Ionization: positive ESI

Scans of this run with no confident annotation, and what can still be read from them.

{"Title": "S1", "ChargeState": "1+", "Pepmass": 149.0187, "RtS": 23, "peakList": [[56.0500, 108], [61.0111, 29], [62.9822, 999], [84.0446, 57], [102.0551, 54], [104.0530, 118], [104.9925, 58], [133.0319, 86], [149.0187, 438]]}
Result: No confident match or formula.

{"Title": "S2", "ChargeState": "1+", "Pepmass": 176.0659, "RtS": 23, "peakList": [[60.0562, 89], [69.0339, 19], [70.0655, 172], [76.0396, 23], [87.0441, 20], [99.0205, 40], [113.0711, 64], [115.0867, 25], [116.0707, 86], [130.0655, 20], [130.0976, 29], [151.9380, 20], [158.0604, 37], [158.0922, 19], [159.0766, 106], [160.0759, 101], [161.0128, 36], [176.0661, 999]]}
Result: By mass alone: 113.0711 C5H9N2O+, 76.0396 C2H6NO2+.

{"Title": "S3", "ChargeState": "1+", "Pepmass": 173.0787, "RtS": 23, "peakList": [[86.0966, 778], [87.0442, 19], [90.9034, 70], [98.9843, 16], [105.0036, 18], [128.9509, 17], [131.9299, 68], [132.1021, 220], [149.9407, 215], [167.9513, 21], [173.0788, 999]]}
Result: Reads as inorganic or metal-containing ion. This scan alone may not settle the call. Estimated probability 0.78.

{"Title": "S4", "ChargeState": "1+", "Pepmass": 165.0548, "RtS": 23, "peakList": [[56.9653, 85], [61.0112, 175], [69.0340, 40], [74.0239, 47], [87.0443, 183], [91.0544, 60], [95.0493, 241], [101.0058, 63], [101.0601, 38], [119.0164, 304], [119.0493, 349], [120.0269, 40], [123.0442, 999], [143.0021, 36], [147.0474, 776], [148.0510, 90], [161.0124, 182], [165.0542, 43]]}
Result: Ion formula C9H9O3+; adduct and structure open.

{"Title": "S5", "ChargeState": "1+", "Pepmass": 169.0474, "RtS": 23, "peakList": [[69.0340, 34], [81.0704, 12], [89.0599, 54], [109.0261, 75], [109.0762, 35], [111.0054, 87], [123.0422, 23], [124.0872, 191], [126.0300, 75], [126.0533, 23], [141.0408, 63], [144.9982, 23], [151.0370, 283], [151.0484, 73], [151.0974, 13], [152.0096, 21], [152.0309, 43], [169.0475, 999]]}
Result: Ion formula probably C6H10NaO4+. Estimated probability 0.69.
Fragment ions: 169.0475 C6H10NaO4+ (precursor) | 151.0370 C6H8NaO3+ (H2O lost) | 123.0422 C5H8NaO2+ (CH2O2 lost) | 111.0054 C3H4NaO3+ (C3H6O lost) | 109.0261 C4H6NaO2+ (C2H4O2 lost) | 89.0599 C4H9O2+ (C2HNaO2 lost) | 69.0340 C4H5O+
Ranked candidates for C6H10O4 [M+Na]+: 3-hydroxy-5-oxohexanoic acid, CC(=O)CC(O)CC(=O)O, p=14% | 5,6-dihydroxyhexane-2,3-dione, CC(=O)C(=O)CC(O)CO, p=5% | something else, p=81%

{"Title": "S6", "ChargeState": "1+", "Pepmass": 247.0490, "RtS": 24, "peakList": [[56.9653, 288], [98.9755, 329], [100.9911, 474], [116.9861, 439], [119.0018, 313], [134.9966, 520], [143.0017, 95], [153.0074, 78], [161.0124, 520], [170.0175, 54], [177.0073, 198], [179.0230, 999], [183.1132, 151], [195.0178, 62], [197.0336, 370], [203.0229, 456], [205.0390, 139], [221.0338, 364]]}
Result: Probably not a sample metabolite as such: calcium adduct ion, CaC8H15O6+. Estimated probability 0.95.

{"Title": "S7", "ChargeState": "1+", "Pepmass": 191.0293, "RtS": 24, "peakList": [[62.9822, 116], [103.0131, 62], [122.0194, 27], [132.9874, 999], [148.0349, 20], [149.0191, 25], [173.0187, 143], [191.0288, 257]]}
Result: Reads as inorganic or metal-containing ion. Estimated probability 0.80.

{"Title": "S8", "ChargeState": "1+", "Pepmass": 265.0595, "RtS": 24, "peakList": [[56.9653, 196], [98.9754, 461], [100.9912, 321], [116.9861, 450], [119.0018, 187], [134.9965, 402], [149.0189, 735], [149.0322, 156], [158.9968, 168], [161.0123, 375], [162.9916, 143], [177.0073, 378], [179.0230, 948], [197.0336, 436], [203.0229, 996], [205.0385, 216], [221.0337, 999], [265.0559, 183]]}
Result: Probably not a sample metabolite as such: calcium adduct ion, CaC8H17O7+. Estimated probability 0.67.

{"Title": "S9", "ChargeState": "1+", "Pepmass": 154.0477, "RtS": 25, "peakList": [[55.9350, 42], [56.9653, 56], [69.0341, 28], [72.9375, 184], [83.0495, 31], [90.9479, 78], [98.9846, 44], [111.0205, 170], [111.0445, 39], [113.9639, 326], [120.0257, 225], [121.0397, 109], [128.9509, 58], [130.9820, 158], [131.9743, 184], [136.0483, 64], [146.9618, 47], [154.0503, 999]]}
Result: By mass alone: 83.0495 C5H7O+, 69.0341 C4H5O+.

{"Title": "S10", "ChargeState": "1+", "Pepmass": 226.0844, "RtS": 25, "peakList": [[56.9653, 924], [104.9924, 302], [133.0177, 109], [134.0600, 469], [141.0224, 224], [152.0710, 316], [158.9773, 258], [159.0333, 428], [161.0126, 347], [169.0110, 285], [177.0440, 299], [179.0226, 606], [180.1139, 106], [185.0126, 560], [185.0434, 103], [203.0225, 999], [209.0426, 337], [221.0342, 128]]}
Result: Probably not a sample metabolite as such: calcium adduct ion, CaC6H17N3O2Na+. Estimated probability 0.52.

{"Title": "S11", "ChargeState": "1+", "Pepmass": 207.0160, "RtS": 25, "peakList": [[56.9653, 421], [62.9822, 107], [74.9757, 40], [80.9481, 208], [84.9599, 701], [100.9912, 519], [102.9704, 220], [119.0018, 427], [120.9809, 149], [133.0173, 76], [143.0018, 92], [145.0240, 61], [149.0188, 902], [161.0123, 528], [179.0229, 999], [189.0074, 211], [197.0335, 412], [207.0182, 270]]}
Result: Probably not a sample metabolite as such: calcium adduct ion, CaC5H11O6+. Estimated probability 0.76.

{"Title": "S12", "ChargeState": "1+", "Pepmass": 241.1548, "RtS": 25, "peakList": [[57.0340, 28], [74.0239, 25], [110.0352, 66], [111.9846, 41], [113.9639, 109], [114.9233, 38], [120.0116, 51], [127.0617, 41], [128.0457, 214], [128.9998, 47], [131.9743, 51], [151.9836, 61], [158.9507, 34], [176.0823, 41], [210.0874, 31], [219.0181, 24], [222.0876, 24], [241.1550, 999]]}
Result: Ion formula probably C12H21N2O3+. This scan alone may not settle the call.

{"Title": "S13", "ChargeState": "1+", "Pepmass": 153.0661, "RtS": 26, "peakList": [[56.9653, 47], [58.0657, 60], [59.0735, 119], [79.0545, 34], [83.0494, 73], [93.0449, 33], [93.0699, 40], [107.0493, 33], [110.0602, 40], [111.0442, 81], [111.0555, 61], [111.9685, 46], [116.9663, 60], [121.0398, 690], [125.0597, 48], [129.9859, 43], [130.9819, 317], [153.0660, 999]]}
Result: C7H9N2O2+; most likely C7H8N2O2 as [M+H]+. No structure assigned. Estimated probability 0.84.
Fragment ions: 153.0660 C7H9N2O2+ (precursor) | 121.0398 C6H5N2O+ (CH4O lost) | 111.0555 C5H7N2O+ (C2H2O lost) | 111.0442 C6H7O2+ (CH2N2 lost) | 110.0602 C6H8NO+ (HNCO lost) | 93.0449 C5H5N2+ (C2H4O2 lost) | 83.0494 C5H7O+ (C2H2N2O lost) | 79.0545 C6H7+ (CH2N2O2 lost)
Ranked candidates for C7H8N2O2 [M+H]+: methyl 3-(1H-imidazol-4-yl)prop-2-enoate, COC(=O)C=Cc1c[nH]cn1, p=15% | methyl 2-aminopyridine-3-carboxylate, COC(=O)c1cccnc1N, p=5% | something else, p=80%

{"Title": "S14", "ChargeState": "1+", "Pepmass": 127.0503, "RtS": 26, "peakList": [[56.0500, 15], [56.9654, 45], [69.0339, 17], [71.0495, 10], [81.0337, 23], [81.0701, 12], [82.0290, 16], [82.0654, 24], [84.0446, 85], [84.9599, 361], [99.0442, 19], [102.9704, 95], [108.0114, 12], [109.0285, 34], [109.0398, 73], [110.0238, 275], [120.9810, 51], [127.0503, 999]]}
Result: Likely Thymine, Cc1cnc(O)nc1O (C5H6N2O2, [M+H]+).

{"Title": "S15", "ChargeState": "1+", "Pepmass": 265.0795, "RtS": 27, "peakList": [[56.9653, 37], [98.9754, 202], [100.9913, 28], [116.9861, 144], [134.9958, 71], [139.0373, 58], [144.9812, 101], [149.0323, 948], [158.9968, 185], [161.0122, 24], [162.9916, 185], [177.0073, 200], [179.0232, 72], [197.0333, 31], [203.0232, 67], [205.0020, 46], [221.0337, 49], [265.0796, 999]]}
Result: Likely Thymidine, Cc1cn(C2CC(O)C(CO)O2)c(=O)[nH]c1=O (C10H14N2O5, [M+Na]+).
